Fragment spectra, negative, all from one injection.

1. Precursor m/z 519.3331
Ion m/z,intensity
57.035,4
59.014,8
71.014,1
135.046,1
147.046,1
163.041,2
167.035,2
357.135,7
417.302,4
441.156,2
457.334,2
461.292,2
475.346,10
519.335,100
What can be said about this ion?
Tentative composition C30H47O7-. Estimated probability 0.70. CE 27.5.
Peak assignments: 57.035 C3H5O-; 59.014 C2H3O2-; 71.014 C3H3O2-; 135.046 C8H7O2-; 147.046 C9H7O2-; 163.041 C9H7O3-; 167.035 C8H7O4-; 417.302 C26H41O4-; 457.334 C29H45O4- (CH2O3 lost); 461.292 C27H41O6- (C3H6O lost); 519.335 C30H47O7- precursor

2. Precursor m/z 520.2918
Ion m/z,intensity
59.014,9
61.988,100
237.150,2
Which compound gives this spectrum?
Tentative composition C28H42NO8-. Estimated probability 0.81. CE 27.5.
Peak assignments: 59.014 C2H3O2-

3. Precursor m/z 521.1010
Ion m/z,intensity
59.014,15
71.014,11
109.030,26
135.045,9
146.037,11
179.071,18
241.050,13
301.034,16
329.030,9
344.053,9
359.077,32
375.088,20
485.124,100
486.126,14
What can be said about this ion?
Likely formula C28H22O8 ([M+Cl]-, ion C28H22ClO8-). Estimated probability 0.80. CE 27.5.
Peak assignments: 59.014 C2H3O2-; 71.014 C3H3O2-; 109.030 C6H5O2-; 135.045 C8H7O2-; 146.037 C9H6O2-•; 179.071 C10H11O3-; 329.030 C16H9O8-; 359.077 C18H15O8-; 375.088 C22H15O6-; 485.124 C28H21O8- (HCl lost)

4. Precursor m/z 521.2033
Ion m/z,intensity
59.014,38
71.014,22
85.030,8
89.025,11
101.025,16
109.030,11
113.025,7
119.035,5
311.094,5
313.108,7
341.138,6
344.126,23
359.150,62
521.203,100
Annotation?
[M-H]- of C26H34O11; probably Isolariciresinol 9-O-glucoside, COc1cc(C2c3cc(O)c(OC)cc3CC(COC3OC(CO)C(O)C(O)C3O)C2CO)ccc1O or a near isomer. Estimated probability 0.89. CE 27.5.
Peak assignments: 59.014 C2H3O2-; 71.014 C3H3O2-; 85.030 C4H5O2-; 89.025 C3H5O3-; 101.025 C4H5O3-; 109.030 C6H5O2-; 113.025 C5H5O3-; 119.035 C4H7O4-; 313.108 C18H17O5-; 344.126 C19H20O6-•; 359.150 C20H23O6-; 521.203 C26H33O11- precursor
Possible structures for C26H34O11 [M-H]- (probability): Isolariciresinol 9-O-glucoside, COc1cc(C2c3cc(O)c(OC)cc3CC(COC3OC(CO)C(O)C(O)C3O)C2CO)ccc1O, p=0.09; Isolariciresinol 9'-O-glucoside, COc1cc(C2c3cc(O)c(OC)cc3CC(CO)C2COC2OC(CO)C(O)C(O)C2O)ccc1O, p=0.06; none of these, p=0.85

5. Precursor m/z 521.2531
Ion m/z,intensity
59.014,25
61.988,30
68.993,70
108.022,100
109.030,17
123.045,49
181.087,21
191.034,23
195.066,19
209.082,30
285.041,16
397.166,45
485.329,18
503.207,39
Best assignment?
Small ions: 123.045 C7H7O2-, 109.030 C6H5O2-, 59.014 C2H3O2-. CE 27.5.

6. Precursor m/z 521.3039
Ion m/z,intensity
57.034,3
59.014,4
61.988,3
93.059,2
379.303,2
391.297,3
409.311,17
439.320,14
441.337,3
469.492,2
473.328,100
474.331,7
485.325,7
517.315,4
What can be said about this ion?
Likely formula C30H46O5 ([M+Cl]-, ion C30H46ClO5-). Estimated probability 0.71. CE 27.5.
Peak assignments: 59.014 C2H3O2-; 409.311 C28H41O2-; 473.328 C29H45O5- (CHCl lost)
Possible structures for C30H46O5 [M+Cl]- (probability): Quillaic acid, CC1(C)CCC2(C(=O)O)C(O)CC3(C)C(=CCC4C5(C)CCC(O)C(C)(C=O)C5CCC43C)C2C1, p=0.12; none of these, p=0.88

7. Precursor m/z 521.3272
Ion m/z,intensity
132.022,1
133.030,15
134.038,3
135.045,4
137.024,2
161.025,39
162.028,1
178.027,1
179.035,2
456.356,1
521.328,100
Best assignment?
Tentative composition C33H45O5-. Estimated probability 0.64. CE 27.5.
Peak assignments: 133.030 C8H5O2-; 135.045 C8H7O2-; 137.024 C7H5O3-; 161.025 C9H5O3-; 179.035 C9H7O4-; 521.328 C33H45O5- precursor

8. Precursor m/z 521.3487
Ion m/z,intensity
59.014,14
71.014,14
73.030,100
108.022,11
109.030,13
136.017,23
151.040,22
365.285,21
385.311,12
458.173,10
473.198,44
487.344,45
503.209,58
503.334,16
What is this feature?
Tentative composition C30H49O7-. Estimated probability 0.83. CE 27.5.
Peak assignments: 59.014 C2H3O2-; 71.014 C3H3O2-; 73.030 C3H5O2-; 108.022 C6H4O2-•; 109.030 C6H5O2-; 136.017 C7H4O3-•; 151.040 C8H7O3-; 385.311 C26H41O2-
Possible structures for C30H50O7 [M-H]- (probability): CC1(C)CC(O)C2(C)CC(O)C3(C)C(C=CC4C(C)(CCC(=O)O)C(C(C)(O)CO)CC(O)C43C)C2C1, p=0.08; CC1(C)CC(O)C2(C)CC(O)C3(C)C(=CCC4C(C)(CCC(=O)O)C(C(C)(O)CO)CC(O)C43C)C2C1, p=0.03; none of these, p=0.89

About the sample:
Source given for the study: Callistemon rigidus
MS platform: Q Exactive
Data set: Reference metabolome of Callistemon rigidus, several tissues, redundant spectra removed
